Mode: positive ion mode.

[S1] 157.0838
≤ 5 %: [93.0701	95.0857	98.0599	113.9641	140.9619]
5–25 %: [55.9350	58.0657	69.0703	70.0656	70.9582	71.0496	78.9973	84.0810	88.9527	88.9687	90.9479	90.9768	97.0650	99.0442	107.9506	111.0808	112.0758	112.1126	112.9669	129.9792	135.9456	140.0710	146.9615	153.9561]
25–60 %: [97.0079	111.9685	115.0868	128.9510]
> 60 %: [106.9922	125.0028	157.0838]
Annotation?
Composition C6H14NaO3+; not identified further. This ion alone may not settle the call. Much of the strong signal is not assigned to this ion. Retention 0.4 min.

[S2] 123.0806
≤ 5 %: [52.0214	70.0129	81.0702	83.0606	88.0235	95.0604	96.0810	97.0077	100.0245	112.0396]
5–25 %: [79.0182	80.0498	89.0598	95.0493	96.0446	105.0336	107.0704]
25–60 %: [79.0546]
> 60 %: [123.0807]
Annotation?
C8H11O+; most likely C8H10O as [M+H]+. No structure assigned. Retention 0.4 min.

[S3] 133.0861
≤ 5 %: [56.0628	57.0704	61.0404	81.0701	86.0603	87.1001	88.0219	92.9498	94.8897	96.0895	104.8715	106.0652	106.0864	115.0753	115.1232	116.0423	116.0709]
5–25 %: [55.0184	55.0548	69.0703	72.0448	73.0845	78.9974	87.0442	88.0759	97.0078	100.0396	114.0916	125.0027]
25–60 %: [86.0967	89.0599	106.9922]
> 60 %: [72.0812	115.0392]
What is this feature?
Losses from the precursor: C2H6O to 87.0442, CH2O2 + H2O to 69.0703. Fragments with one fitting formula: 89.0599 C4H9O2+, 88.0759 C4H10NO+, 87.0442 C4H7O2+, 72.0812 C4H10N+, 72.0448 C3H6NO+, 69.0703 C5H9+, 55.0548 C4H7+. No confident formula. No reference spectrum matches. Retention 0.4 min.

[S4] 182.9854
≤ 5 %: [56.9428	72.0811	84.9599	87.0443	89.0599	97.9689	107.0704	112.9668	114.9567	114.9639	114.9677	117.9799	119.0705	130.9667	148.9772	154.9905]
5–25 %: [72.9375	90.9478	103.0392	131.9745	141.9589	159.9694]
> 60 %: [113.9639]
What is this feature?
Reads as inorganic or metal-containing ion. Retention 0.4 min.

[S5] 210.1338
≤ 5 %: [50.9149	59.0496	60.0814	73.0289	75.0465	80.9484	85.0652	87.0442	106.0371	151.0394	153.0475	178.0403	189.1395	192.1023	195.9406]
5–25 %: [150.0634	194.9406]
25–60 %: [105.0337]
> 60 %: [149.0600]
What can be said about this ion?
Tentative composition C8H20NO5+. This ion alone may not settle the call. Much of the strong signal is not assigned to this ion. Retention 0.4 min.

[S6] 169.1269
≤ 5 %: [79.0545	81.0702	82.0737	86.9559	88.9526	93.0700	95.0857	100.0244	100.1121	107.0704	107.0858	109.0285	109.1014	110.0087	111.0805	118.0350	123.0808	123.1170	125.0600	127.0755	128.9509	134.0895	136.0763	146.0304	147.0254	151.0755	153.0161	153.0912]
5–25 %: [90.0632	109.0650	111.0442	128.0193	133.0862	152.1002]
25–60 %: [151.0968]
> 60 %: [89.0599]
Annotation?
[M+NH4]+ of C6H14O4, probably Triethylene glycol, OCCOCCOCCO. Likely class: Organooxygen compounds. What was isolated is the M+1 isotope of that ion. Retention 0.4 min.

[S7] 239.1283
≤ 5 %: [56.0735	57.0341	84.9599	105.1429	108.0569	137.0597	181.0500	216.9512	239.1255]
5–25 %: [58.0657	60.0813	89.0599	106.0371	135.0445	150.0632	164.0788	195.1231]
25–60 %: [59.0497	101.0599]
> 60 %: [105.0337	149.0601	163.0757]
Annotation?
C13H19O4+; most likely C13H18O4 as [M+H]+. No structure assigned. Retention 0.4 min.
Fragment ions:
m/z 57.0341 C3H5O+ (loss of C10H14O3)
m/z 59.0497 C3H7O+ (loss of C10H12O3)
m/z 89.0599 C4H9O2+ (loss of C9H10O2)
m/z 101.0599 C5H9O2+ (loss of C8H10O2)
m/z 105.0337 C7H5O+ (loss of C6H14O3)
m/z 135.0445 C8H7O2+ (loss of C5H12O2)
m/z 149.0601 C9H9O2+ (loss of C4H10O2)
m/z 163.0757 C10H11O2+ (loss of C3H8O2)
m/z 181.0500 C9H9O4+ (loss of C4H10)
m/z 239.1255 C13H19O4+ precursor

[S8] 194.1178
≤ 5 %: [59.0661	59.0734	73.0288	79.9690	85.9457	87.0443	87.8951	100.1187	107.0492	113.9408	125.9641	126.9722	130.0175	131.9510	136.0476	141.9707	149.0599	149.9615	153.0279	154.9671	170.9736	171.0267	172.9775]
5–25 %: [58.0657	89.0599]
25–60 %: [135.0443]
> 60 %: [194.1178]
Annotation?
Tentative composition C11H16NO2+. Retention 0.4 min.
Chance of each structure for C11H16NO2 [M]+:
(3-carboxyphenyl)methyl-trimethylazanium, C[N+](C)(C)Cc1cccc(C(=O)O)c1 0.37
(4-carboxyphenyl)methyl-trimethylazanium, C[N+](C)(C)Cc1ccc(C(=O)O)cc1 0.05
something else 0.58
Fragment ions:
m/z 58.0657 C3H8N+ (loss of C8H8O2)
m/z 73.0288 C3H5O2+ (loss of C8H11N)
m/z 87.0443 C4H7O2+ (loss of C7H9N)
m/z 107.0492 C7H7O+ (loss of C4H9NO)
m/z 135.0443 C8H7O2+ (loss of C3H9N)
m/z 149.0599 C9H9O2+ (loss of C2H7N)
m/z 194.1178 C11H16NO2+ precursor

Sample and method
MS platform: Q Exactive
This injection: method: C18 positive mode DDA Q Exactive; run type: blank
Study: Maternal Infant Mouse Antibiotics
Accession: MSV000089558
